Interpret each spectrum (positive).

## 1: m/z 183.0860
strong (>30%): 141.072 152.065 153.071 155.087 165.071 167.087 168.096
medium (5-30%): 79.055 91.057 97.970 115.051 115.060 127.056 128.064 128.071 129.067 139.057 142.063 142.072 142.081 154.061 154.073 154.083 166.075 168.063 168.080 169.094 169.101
Tentative composition C6H15O6+. Some main peaks are unassigned, so the spectrum may be mixed. Retention 449 s.

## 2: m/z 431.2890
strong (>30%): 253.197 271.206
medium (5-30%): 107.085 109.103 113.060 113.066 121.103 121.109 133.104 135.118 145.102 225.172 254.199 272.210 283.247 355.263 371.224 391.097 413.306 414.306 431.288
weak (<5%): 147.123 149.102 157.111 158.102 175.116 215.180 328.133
Tentative composition C25H39N2O4+. Retention 454 s.
Assigned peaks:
  107.085 = C8H11+
  113.060 = C6H9O2+
  145.102 = C11H13+
  215.180 = C16H23+
  253.197 = C19H25+ (loss of C6H14N2O4)
  271.206 = C19H27O+ (loss of C6H12N2O3)
  355.263 = C24H35O2+ (loss of CH4N2O2)
  371.224 = C23H31O4+ (loss of C2H8N2)
  431.288 = C25H39N2O4+ (precursor)

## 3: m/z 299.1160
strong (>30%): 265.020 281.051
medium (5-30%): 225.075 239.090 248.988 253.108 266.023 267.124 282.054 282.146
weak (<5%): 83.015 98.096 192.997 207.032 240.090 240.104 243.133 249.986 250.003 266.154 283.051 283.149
Reads as siloxane background ion. Retention 583 s.

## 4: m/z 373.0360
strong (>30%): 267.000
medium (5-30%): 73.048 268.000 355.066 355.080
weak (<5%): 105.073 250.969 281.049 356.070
Reads as siloxane background ion. Retention 668 s.

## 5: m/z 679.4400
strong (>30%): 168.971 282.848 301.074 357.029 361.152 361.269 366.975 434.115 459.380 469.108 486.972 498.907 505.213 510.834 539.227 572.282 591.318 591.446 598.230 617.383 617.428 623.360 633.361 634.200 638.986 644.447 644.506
Tentative composition C36H64NaO10+. This ion alone may not settle the call. Retention 746 s.

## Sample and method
Source given for the study: cover crops
Preparation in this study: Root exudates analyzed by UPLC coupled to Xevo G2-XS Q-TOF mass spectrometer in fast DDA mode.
Material: root exudate
Project: CoverCrop RootExudates LCMS/MS DDA
Repository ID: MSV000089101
